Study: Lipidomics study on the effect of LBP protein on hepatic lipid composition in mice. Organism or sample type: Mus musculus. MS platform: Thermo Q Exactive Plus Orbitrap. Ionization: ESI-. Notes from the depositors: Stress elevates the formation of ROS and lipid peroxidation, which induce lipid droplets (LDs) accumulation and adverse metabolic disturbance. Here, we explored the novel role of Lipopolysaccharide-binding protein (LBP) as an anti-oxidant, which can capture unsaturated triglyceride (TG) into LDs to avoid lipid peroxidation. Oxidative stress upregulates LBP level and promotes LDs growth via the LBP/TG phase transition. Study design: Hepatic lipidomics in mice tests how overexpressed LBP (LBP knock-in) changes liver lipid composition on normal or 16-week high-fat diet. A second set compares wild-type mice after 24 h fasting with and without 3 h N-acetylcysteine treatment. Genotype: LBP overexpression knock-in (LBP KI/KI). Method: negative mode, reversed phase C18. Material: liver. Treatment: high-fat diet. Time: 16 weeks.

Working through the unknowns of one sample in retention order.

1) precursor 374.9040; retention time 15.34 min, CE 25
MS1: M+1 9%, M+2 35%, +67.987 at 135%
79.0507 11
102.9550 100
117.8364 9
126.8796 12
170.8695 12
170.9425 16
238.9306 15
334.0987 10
Reads as inorganic or metal-containing ion. (p = 0.80)

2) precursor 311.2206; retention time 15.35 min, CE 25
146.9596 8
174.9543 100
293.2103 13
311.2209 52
Best ion formula, uncertain: C18H31O4-. Some main peaks are unassigned, so the spectrum may be mixed. The spectrum may be mixed.

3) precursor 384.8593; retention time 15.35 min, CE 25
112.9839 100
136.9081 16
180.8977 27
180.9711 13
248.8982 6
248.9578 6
Reads as inorganic or metal-containing ion. (p = 0.80) The spectrum may be mixed.

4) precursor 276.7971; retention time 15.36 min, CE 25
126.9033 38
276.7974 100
Reads as inorganic or metal-containing ion. (p = 0.65)

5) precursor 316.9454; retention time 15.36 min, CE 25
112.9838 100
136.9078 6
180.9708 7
Reads as inorganic or metal-containing ion. (p = 0.80) The spectrum may be mixed.

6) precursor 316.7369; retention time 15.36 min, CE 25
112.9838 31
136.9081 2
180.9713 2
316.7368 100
Reads as inorganic or metal-containing ion. (p = 0.80) The spectrum may be mixed.

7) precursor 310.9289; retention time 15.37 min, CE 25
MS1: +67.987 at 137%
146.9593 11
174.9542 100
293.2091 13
Reads as inorganic or metal-containing ion. (p = 0.80)

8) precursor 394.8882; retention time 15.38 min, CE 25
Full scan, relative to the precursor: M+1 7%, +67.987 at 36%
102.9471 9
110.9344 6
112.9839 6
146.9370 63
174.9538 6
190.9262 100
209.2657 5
Reads as inorganic or metal-containing ion. (p = 0.80)

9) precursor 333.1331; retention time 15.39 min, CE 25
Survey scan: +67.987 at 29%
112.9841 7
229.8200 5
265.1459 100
Tentatively Dodecyl sulfate, CCCCCCCCCCCCOS(=O)(=O)O or a related isomer (C12H26O4S, [M-H+HCOONa]-). This ion alone may not settle the call. (p = 0.64).
Peak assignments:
  265.1459 C12H25O4S- loss of CHNaO2
  112.9841 C2H2NaO4-

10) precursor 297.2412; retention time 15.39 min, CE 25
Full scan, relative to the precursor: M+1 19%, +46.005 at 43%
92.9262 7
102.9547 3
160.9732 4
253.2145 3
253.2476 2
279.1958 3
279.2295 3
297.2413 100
Reads as inorganic or metal-containing ion. (p = 0.80)

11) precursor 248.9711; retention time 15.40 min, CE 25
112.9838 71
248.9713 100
Reads as inorganic or metal-containing ion. This scan alone may not settle the call. (p = 0.78) The spectrum may be mixed.

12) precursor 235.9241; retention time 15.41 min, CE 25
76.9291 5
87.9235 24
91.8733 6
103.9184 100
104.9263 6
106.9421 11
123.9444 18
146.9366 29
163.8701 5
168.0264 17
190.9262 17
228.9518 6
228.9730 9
Reads as inorganic or metal-containing ion. (p = 0.80)

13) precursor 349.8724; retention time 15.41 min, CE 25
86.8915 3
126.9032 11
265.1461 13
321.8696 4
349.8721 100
Reads as inorganic or metal-containing ion. This scan alone may not settle the call. (p = 0.78)

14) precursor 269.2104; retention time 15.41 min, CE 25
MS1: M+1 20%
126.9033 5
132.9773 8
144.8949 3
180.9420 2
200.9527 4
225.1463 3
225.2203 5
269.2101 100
Ion formula C16H29O3-; adduct and structure open. This scan alone may not settle the call.

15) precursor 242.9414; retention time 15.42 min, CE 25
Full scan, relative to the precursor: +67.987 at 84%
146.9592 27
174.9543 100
Reads as inorganic or metal-containing ion. This scan alone may not settle the call. (p = 0.78)
